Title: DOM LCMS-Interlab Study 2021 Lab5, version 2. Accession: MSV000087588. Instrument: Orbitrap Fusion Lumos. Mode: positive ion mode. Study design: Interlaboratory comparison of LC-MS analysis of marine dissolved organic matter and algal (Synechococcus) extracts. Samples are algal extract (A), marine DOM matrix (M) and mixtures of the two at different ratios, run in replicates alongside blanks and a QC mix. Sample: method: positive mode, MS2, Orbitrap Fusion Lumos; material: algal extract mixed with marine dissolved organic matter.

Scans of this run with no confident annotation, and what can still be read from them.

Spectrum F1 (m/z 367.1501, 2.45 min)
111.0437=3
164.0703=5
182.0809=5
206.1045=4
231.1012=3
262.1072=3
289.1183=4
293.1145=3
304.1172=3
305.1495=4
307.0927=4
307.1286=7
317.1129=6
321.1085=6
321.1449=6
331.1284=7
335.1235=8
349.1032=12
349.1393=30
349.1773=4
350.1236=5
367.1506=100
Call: Ion C17H23N2O7+, likely [M+H]+ of C17H22N2O7; structure open. Estimated probability 0.83.
Peak assignments: 367.1506 C17H23N2O7+ precursor; 350.1236 C17H20NO7+ (NH3 lost); 349.1393 C17H21N2O6+ (H2O lost); 335.1235 C16H19N2O6+ (CH4O lost); 331.1284 C17H19N2O5+ (2 H2O lost); 317.1129 C16H17N2O5+ (CH6O2 lost); 307.1286 C15H19N2O5+ (C2H4O2 lost); 307.0927 C14H15N2O6+ (C3H8O lost); 305.1495 C16H21N2O4+ (CH2O3 lost); 304.1172 C16H18NO5+ (CH5NO2 lost); 289.1183 C15H17N2O4+ (C2H6O3 lost); 262.1072 C14H16NO4+; 231.1012 C14H15O3+; 206.1045 C11H14N2O2+•; 182.0809 C9H12NO3+; 164.0703 C9H10NO2+; 111.0437 C6H7O2+

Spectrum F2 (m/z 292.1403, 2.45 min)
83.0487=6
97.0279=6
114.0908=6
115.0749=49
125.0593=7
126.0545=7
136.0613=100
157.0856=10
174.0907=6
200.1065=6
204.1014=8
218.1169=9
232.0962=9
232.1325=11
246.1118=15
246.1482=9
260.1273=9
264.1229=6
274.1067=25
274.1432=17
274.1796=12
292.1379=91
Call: Small ions: 157.0856 C8H13O3+, 136.0613 C5H6N5+, 126.0545 C6H8NO2+, 125.0593 C7H9O2+, 115.0749 C6H11O2+, 114.0908 C6H12NO+, 97.0279 C5H5O2+, 83.0487 C5H7O+. Commonly read as 136.0613 (protonated adenine), though other structures fit. Formula candidates: C13H18N5O3+ 0.34. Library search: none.

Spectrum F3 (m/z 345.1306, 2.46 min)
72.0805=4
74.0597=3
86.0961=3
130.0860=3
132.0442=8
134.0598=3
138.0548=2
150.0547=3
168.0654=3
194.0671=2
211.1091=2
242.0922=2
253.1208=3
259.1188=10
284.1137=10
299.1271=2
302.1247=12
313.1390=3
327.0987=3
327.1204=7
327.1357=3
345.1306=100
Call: Neutral losses: HNCO to 302.1247. Small ions: 168.0654 C8H10NO3+, 138.0548 C7H8NO2+, 130.0860 C6H12NO2+, 86.0961 C5H12N+, 74.0597 C3H8NO+, 72.0805 C4H10N+. Commonly read as 86.0961 (leucine or isoleucine immonium), though other structures fit. Formula: undetermined. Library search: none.

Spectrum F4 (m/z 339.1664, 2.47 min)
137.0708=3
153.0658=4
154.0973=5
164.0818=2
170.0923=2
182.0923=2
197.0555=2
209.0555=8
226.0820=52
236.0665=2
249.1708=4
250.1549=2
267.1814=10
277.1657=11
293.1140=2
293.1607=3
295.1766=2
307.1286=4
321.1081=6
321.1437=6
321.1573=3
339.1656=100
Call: Ion formula probably C15H23N4O5+. Estimated probability 0.81.
Peak assignments: 339.1656 C15H23N4O5+ precursor; 295.1766 C14H23N4O3+ (CO2 lost); 293.1607 C14H21N4O3+ (CH2O2 lost); 277.1657 C14H21N4O2+ (CH2O3 lost); 267.1814 C13H23N4O2+ (C2O3 lost); 250.1549 C13H20N3O2+ (C2H3NO3 lost); 249.1708 C13H21N4O+ (C2H2O4 lost); 236.0665 C10H10N3O4+; 226.0820 C9H12N3O4+; 209.0555 C9H9N2O4+; 197.0555 C8H9N2O4+; 154.0973 C7H12N3O+; 153.0658 C7H9N2O2+; 137.0708 C7H9N2O+

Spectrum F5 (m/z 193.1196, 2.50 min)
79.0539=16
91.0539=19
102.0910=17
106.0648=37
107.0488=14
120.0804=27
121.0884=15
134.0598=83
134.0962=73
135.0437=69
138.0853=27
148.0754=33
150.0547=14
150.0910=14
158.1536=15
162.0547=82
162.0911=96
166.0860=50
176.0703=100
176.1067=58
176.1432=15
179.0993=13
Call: The ion is C8H13N6+. This scan alone may not settle the call. Some main peaks are unassigned, so the spectrum may be mixed.

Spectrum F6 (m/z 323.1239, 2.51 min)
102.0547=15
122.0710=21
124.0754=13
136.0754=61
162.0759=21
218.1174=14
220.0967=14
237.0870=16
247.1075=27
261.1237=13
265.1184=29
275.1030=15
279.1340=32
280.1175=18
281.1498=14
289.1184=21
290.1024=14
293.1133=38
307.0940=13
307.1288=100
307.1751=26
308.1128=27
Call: Ion C15H19N2O6+, likely [M+H]+ of C15H18N2O6; structure open. This scan alone may not settle the call. Estimated probability 0.82.
Peak assignments: 293.1133 C14H17N2O5+ (CH2O lost); 280.1175 C14H18NO5+ (HNCO lost); 279.1340 C14H19N2O4+ (CO2 lost); 265.1184 C13H17N2O4+ (C2H2O2 lost); 261.1237 C14H17N2O3+ (CH2O3 lost); 247.1075 C13H15N2O3+ (C2H4O3 lost); 237.0870 C11H13N2O4+ (C4H6O2 lost); 220.0967 C12H14NO3+; 218.1174 C13H16NO2+; 162.0759 C6H12NO4+; 136.0754 C8H10NO+; 124.0754 C7H10NO+; 102.0547 C4H8NO2+

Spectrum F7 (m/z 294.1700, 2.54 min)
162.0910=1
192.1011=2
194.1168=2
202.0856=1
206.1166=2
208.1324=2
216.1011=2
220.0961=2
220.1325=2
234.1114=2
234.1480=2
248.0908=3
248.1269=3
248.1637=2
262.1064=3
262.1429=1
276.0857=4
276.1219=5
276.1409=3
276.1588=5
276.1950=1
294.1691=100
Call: Ion formula probably C16H24NO4+. Estimated probability 0.75.
Peak assignments: 294.1691 C16H24NO4+ precursor; 276.1588 C16H22NO3+ (H2O lost); 262.1429 C15H20NO3+ (CH4O lost); 248.1637 C15H22NO2+ (CH2O2 lost); 248.1269 C14H18NO3+ (C2H6O lost); 234.1480 C14H20NO2+ (C2H4O2 lost); 234.1114 C13H16NO3+ (C3H8O lost); 220.1325 C13H18NO2+ (C3H6O2 lost); 220.0961 C12H14NO3+ (C4H10O lost); 216.1011 C13H14NO2+ (C3H10O2 lost); 208.1324 C12H18NO2+ (C4H6O2 lost); 206.1166 C12H16NO2+ (C4H8O2 lost); 194.1168 C11H16NO2+; 192.1011 C11H14NO2+; 162.0910 C10H12NO+

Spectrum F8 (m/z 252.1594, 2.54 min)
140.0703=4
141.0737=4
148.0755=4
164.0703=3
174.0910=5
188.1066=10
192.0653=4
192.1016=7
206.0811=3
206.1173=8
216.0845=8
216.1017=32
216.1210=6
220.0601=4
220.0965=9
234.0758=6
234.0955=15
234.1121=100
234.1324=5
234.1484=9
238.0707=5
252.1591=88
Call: The ion is C14H22NO3+. This ion alone may not settle the call.

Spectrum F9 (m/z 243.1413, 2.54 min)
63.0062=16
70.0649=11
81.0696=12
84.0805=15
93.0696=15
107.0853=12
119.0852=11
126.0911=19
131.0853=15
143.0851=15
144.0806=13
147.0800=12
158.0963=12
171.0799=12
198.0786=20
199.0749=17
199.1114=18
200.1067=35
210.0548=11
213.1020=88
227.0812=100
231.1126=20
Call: Small ions: 107.0853 C8H11+, 93.0696 C7H9+, 84.0805 C5H10N+, 81.0696 C6H9+, 70.0649 C4H8N+. Commonly read as 84.0805 (lysine or pipecolate immonium), though other structures fit. Formula: undetermined. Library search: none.

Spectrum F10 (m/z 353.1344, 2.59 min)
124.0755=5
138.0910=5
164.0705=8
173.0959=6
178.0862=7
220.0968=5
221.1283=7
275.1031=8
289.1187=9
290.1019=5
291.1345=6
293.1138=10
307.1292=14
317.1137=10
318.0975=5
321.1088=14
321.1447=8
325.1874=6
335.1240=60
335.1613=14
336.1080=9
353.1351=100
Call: Ion formula probably C16H21N2O7+.

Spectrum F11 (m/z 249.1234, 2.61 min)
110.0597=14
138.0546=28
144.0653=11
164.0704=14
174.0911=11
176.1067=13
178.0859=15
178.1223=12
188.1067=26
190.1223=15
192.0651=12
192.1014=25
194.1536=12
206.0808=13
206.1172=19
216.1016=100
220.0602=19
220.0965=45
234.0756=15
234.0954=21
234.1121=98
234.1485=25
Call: The ion is C13H17N2O3+. This scan alone may not settle the call.

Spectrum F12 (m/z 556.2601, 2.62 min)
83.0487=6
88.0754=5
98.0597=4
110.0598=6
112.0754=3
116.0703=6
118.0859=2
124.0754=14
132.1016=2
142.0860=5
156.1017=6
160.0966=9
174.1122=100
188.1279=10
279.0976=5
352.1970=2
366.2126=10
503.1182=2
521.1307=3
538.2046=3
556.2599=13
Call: Ion C23H42NO14+, likely [M+H]+ of C23H41NO14; structure open. Estimated probability 0.72.
Peak assignments: 556.2599 C23H42NO14+ precursor; 188.1279 C9H18NO3+; 174.1122 C8H16NO3+; 160.0966 C7H14NO3+; 156.1017 C8H14NO2+; 142.0860 C7H12NO2+; 124.0754 C7H10NO+; 116.0703 C5H10NO2+; 110.0598 C6H8NO+; 98.0597 C5H8NO+; 88.0754 C4H10NO+; 83.0487 C5H7O+

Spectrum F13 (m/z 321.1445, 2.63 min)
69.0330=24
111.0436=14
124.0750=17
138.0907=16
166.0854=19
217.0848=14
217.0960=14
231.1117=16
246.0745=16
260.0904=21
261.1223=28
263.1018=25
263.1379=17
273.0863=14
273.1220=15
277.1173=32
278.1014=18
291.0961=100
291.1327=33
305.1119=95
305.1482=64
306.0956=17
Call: Ion C16H21N2O5+, likely [M+H]+ of C16H20N2O5; structure open. Estimated probability 0.84.
Peak assignments: 305.1119 C15H17N2O5+ (CH4 lost); 291.1327 C15H19N2O4+ (CH2O lost); 291.0961 C14H15N2O5+ (C2H6 lost); 278.1014 C14H16NO5+ (C2H5N lost); 277.1173 C14H17N2O4+ (C2H4O lost); 273.1220 C15H17N2O3+ (CH4O2 lost); 273.0863 C14H13N2O4+ (C2H8O lost); 263.1379 C14H19N2O3+ (C2H2O2 lost); 263.1018 C13H15N2O4+ (C3H6O lost); 261.1223 C14H17N2O3+ (C2H4O2 lost); 260.0904 C14H14NO4+ (C2H7NO lost); 246.0745 C13H12NO4+ (C3H9NO lost); 231.1117 C13H15N2O2+ (C3H6O3 lost); 217.0960 C12H13N2O2+; 217.0848 C13H13O3+; 166.0854 C9H12NO2+; 138.0907 C8H12NO+; 124.0750 C7H10NO+; 111.0436 C6H7O2+; 69.0330 C4H5O+

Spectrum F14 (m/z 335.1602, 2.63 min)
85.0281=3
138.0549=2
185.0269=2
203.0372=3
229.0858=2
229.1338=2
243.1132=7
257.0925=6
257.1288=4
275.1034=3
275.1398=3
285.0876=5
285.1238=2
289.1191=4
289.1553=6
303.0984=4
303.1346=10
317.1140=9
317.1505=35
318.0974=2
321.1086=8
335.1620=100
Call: Small ions: 138.0549 C7H8NO2+, 85.0281 C4H5O2+. Formula: undetermined. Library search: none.

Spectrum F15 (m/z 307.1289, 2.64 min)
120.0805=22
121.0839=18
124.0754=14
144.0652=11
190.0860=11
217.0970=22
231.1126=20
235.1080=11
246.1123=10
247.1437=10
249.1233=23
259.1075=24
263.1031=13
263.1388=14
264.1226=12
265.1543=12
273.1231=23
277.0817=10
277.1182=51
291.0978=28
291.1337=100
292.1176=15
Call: The ion is C15H19N2O5+. This scan alone may not settle the call. Estimated probability 0.96.
Peak assignments: 291.0978 C14H15N2O5+ (CH4 lost); 277.1182 C14H17N2O4+ (CH2O lost); 277.0817 C13H13N2O5+ (C2H6 lost); 264.1226 C14H18NO4+ (HNCO lost); 263.1388 C14H19N2O3+ (CO2 lost); 259.1075 C14H15N2O3+ (CH4O2 lost); 249.1233 C13H17N2O3+ (C2H2O2 lost); 246.1123 C14H16NO3+ (CH3NO2 lost); 235.1080 C12H15N2O3+ (C3H4O2 lost); 231.1126 C13H15N2O2+ (C2H4O3 lost); 217.0970 C12H13N2O2+ (C3H6O3 lost); 190.0860 C11H12NO2+; 144.0652 C6H10NO3+; 124.0754 C7H10NO+; 120.0805 C8H10N+
